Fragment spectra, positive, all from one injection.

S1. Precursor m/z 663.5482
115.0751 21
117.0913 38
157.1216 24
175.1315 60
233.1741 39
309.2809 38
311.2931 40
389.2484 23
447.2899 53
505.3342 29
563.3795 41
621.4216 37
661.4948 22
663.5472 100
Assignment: Fragments with one fitting formula: 117.0913 C6H13O2+, 115.0751 C6H11O2+. No confident formula. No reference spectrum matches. It comes off at 12.2 min.

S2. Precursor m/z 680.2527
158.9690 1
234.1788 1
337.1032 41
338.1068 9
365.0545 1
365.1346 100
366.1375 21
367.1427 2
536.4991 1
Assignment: Tentative formulas, best first: C30H43NNaO15+, score 0.19. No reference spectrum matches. It comes off at 13.3 min.

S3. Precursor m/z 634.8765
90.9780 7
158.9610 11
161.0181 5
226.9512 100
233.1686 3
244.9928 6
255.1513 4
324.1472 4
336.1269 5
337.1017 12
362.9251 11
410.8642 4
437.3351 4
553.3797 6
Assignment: Reads as inorganic or metal-containing ion. It comes off at 13.3 min.

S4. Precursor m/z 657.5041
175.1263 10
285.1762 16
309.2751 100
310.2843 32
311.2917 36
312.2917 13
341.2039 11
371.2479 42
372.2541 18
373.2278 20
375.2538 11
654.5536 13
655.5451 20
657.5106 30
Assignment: No confident formula. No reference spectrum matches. It comes off at 12.0 min.

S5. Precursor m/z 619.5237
189.1140 7
227.0773 6
227.1487 5
262.2492 6
309.2761 15 C18H38NaO2+
311.2060 5
311.2947 52 C20H39O2+
311.3390 6
312.2940 7
365.1353 10
459.2715 6
485.3771 5
617.4393 5
619.5269 100 precursor
Assignment: Tentative composition C37H72NaO5+. This ion alone may not settle the call. It comes off at 12.5 min.

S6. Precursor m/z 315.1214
84.9589 9
105.0337 100 C7H5O+
106.0382 10
124.0973 9
149.0594 66 C9H9O2+
150.0654 6
178.9668 7
194.9416 10
202.8609 8
209.0694 8
215.0205 17
217.9323 8
238.9171 8
250.9511 9
Assignment: Likely Diethylene glycol dibenzoate, O=C(OCCOCCOC(=O)c1ccccc1)c1ccccc1 or a close isomer (C18H18O5, [M+H]+). It comes off at 13.4 min.
Chance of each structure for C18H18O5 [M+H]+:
  Diethylene glycol dibenzoate, O=C(OCCOCCOC(=O)c1ccccc1)c1ccccc1, p=43%
  2-[2-(2-benzoyloxyethoxy)ethyl]benzoic acid, O=C(OCCOCCc1ccccc1C(=O)O)c1ccccc1, p=4%
  something else, p=53%

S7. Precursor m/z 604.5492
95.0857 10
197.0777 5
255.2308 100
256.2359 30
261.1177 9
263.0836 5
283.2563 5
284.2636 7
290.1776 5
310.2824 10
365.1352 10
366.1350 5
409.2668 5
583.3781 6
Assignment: Fragments with one fitting formula: 95.0857 C7H11+. Tentative formulas, best first: C35H74NO6+, score 0.27. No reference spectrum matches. It comes off at 12.6 min.

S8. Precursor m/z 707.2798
107.0833 4
138.1333 3
223.1655 4
226.9491 4
311.2907 9
361.2354 8
362.2412 3
365.1342 100 C20H22NaO5+
366.1379 24
367.1434 6
397.2906 5
639.4897 6
640.5040 3
705.6061 10
Assignment: Tentative composition C40H44NaO10+. It comes off at 12.3 min.

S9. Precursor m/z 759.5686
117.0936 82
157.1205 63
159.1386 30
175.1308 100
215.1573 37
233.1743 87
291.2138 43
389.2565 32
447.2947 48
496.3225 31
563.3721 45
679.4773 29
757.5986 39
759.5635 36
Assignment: Tentative composition C42H81NO8P+. What was isolated is the M+1 isotope of that ion. It comes off at 12.6 min.

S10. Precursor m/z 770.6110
137.0945 11
262.2514 100 C18H32N+
263.2521 26
280.2560 12
485.2828 11
560.5383 16 C37H70NO2+
572.5416 29
574.5464 10
590.5406 24 C42H70O+•
591.5562 11
704.6270 19
745.5013 12
752.6151 10
768.6214 11
Assignment: C44H84NO9+; most likely C44H83NO9 as [M+H]+. No structure assigned. Likely class: Sphingolipids. It comes off at 11.9 min.

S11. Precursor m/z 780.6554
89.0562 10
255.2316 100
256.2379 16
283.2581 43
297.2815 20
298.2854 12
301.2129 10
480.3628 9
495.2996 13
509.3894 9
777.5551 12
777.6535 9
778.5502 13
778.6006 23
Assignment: No confident formula. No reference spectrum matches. It comes off at 12.0 min.

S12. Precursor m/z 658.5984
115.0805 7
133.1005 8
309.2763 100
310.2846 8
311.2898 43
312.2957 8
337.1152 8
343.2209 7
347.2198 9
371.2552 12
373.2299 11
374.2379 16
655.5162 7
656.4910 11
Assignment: Fragments with one fitting formula: 133.1005 C10H13+. No confident formula. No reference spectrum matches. It comes off at 12.0 min.

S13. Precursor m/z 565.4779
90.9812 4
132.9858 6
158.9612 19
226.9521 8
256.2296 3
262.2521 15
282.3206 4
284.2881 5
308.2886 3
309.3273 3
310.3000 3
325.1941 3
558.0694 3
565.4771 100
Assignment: Tentative composition C33H66NaO5+. This ion alone may not settle the call. It comes off at 13.1 min.

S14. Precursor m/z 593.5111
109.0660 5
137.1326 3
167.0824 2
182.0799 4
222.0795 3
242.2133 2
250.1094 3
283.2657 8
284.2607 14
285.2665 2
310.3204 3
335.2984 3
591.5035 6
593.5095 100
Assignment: Tentative composition C35H70NaO5+. This ion alone may not settle the call. It comes off at 12.4 min.

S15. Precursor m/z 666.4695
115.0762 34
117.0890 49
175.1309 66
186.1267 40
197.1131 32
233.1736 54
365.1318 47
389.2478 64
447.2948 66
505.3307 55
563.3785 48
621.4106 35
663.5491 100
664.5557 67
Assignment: Precursor loses C2H7N to 621.4106. No confident formula. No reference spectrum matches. It comes off at 12.2 min.

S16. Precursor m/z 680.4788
337.1035 32
365.1341 58
366.1398 15
439.2030 16 C26H32O4P+
495.2653 94 C30H40O4P+
496.2688 25
551.3273 100 C34H48O4P+
552.3307 38
553.3306 9
607.3903 91 C38H56O4P+ (loss of C4H11N)
608.3928 38
609.3994 9
663.4526 59 C42H64O4P+ (loss of NH3)
664.4539 26
Assignment: [M+NH4]+ of C42H63O4P, probably Tris(2,4-di-tert-butylphenyl)phosphate, CC(C)(C)c1ccc(OP(=O)(Oc2ccc(C(C)(C)C)cc2C(C)(C)C)Oc2ccc(C(C)(C)C)cc2C(C)(C)C)c(C(C)(C)C)c1. It comes off at 12.6 min.
Chance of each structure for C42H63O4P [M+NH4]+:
  Tris(2,4-di-tert-butylphenyl)phosphate, CC(C)(C)c1ccc(OP(=O)(Oc2ccc(C(C)(C)C)cc2C(C)(C)C)Oc2ccc(C(C)(C)C)cc2C(C)(C)C)c(C(C)(C)C)c1, p=79%
  something else, p=21%

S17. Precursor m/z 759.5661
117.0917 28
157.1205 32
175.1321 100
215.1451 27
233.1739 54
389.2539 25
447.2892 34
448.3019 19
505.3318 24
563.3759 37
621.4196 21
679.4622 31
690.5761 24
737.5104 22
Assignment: Tentative composition C42H81NO8P+. What was isolated is the M+1 isotope of that ion. It comes off at 12.7 min.

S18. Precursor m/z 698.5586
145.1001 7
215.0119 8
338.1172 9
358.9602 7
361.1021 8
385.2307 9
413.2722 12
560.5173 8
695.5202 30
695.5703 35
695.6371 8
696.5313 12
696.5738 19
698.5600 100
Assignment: Fragments with one fitting formula: 145.1001 C11H13+. No confident formula. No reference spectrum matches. It comes off at 12.6 min.

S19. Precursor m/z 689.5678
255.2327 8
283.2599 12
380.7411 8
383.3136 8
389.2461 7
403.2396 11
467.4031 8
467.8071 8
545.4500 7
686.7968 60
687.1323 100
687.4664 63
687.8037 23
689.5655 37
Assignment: Tentative composition C41H78NaO6+. This spectrum alone may not be enough to confirm it. Much of the strong signal is not assigned to this ion. It comes off at 13.0 min.

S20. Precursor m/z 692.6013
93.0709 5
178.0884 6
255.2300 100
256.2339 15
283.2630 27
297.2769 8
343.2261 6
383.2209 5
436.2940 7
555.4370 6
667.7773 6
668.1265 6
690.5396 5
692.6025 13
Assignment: Tentative formulas, best first: C39H82NO8+, score 0.26. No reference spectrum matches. It comes off at 12.3 min.

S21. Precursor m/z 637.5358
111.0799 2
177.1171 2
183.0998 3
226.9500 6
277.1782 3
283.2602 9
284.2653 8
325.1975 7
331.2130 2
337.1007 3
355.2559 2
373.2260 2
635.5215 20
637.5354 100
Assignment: Tentative composition C39H73O6+. A better scan would help confirm this. It comes off at 12.2 min.

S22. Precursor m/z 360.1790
77.0382 5 C6H5+
78.0432 4
84.9532 4
105.0334 100 C7H5O+
106.0361 8
163.0755 42 C10H11O2+
164.0375 3
164.0771 14
190.0302 4
204.9270 3
217.9450 4
264.8870 4
295.1874 3
299.2257 4
Assignment: Tentative composition C20H26NO5+. It comes off at 13.6 min.

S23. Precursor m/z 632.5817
189.1650 3
283.2619 100 C18H35O2+
284.2654 18
285.2691 5
307.2618 2
317.1811 3
318.1868 2
319.1861 29
320.1899 5
321.1959 3
325.2715 6 C20H37O3+
379.2626 2
629.5311 5
630.5161 3
Assignment: Tentatively CCCCCCCCCCCCCCCC(=O)OCCOCCOCCOCCOCCCCCCCCCCCCC or a related isomer (C37H74O6, [M+NH4]+). Likely class: Fatty Acyls. It comes off at 12.1 min.
Chance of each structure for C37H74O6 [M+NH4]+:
  CCCCCCCCCCCCCCCC(=O)OCCOCCOCCOCCOCCCCCCCCCCCCC, p=39%
  something else, p=61%

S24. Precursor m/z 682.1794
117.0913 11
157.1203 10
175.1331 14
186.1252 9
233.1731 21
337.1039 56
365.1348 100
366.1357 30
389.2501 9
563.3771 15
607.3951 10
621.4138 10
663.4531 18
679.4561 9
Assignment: Fragments with one fitting formula: 117.0913 C6H13O2+. No confident formula. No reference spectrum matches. It comes off at 12.9 min.

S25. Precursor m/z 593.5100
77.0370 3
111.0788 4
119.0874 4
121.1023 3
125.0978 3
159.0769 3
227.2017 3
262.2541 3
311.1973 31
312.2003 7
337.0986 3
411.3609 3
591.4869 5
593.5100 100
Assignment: Tentative composition C35H70NaO5+. This ion alone may not settle the call. It comes off at 11.9 min.

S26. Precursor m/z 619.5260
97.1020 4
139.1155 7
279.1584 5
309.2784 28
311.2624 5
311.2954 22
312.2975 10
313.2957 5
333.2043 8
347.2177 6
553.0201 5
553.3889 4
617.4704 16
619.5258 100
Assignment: Tentative composition C39H71O5+. It comes off at 12.3 min.

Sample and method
Source: Homo sapiens
Acquired on: maXis
Study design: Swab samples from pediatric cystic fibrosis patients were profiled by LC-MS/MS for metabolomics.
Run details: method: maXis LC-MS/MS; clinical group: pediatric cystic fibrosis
Study: Pediatric CF samples
Keywords: Cystic fibrosis, pediatric
